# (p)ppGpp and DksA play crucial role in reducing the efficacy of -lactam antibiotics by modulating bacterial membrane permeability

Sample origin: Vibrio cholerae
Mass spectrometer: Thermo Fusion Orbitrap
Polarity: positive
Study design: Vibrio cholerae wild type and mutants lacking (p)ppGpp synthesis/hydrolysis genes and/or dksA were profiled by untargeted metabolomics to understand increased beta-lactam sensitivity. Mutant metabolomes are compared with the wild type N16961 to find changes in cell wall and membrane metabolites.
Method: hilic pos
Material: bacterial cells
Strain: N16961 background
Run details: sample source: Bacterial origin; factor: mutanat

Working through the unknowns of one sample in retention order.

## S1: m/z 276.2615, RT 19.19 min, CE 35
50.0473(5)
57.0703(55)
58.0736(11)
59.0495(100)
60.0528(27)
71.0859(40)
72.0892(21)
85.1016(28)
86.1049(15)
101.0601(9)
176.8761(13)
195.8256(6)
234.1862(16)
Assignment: Ion C16H35O3+, likely [M+H]+ of C16H34O3; structure open. What was isolated is the M+1 isotope of that ion.

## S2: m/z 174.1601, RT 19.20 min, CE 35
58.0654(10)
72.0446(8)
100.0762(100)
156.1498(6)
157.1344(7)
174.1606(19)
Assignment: Tentatively N-[3-(3-aminopropylamino)propyl]acetamide, CC(=O)NCCCNCCCN (C8H19N3O, [M+H]+). Class: Carboxylic acids and derivatives.
Candidates for C8H19N3O [M+H]+, with the chance of each: 0.52 N-[3-(3-aminopropylamino)propyl]acetamide, CC(=O)NCCCNCCCN; 0.48 other
Peak formulas, by exact mass: 174.1606 C8H20N3O+ (precursor); 157.1344 C8H17N2O+; 156.1498 C8H18N3+; 100.0762 C5H10NO+; 72.0446 C3H6NO+; 58.0654 C3H8N+

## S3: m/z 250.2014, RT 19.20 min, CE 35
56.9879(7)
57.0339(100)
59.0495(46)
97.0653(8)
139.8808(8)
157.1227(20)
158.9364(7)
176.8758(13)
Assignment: Tentative composition C12H28NO4+.
Candidates for C12H24O4 [M+NH4]+, with the chance of each: 0.31 C=CCOCC(C)OCC(C)OCC(C)O; 0.05 2-[2-(2-prop-2-enoxypropoxy)propoxy]propan-1-ol, C=CCOC(C)COC(C)COC(C)CO; 0.64 other
Peak formulas, by exact mass: 157.1227 C9H17O2+; 97.0653 C6H9O+; 59.0495 C3H7O+; 57.0339 C3H5O+

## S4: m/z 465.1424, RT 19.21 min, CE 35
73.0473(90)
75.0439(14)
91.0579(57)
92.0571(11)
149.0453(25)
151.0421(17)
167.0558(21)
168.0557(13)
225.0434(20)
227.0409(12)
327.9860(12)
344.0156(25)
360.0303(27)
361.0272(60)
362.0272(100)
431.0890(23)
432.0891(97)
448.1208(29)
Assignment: Likely metal adduct ion.

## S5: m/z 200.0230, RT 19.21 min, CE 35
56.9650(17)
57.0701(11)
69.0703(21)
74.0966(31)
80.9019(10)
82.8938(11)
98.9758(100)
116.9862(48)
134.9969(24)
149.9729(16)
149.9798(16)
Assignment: Likely inorganic or metal-containing ion.

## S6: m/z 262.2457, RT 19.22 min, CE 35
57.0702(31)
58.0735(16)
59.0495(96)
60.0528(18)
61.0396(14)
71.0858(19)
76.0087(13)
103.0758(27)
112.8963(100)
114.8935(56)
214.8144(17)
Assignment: Ion formula C15H33O3+; adduct and structure open. What was isolated is the M+1 isotope of that ion.

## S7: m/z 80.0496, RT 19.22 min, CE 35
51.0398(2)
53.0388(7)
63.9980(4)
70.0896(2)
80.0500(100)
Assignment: Tentative composition C5H6N+.

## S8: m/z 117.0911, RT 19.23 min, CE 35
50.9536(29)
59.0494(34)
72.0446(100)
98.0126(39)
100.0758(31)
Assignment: Ion C6H13O2+, likely [M+H]+ of C6H12O2; structure open. Some main peaks are unassigned, so the spectrum may be mixed.
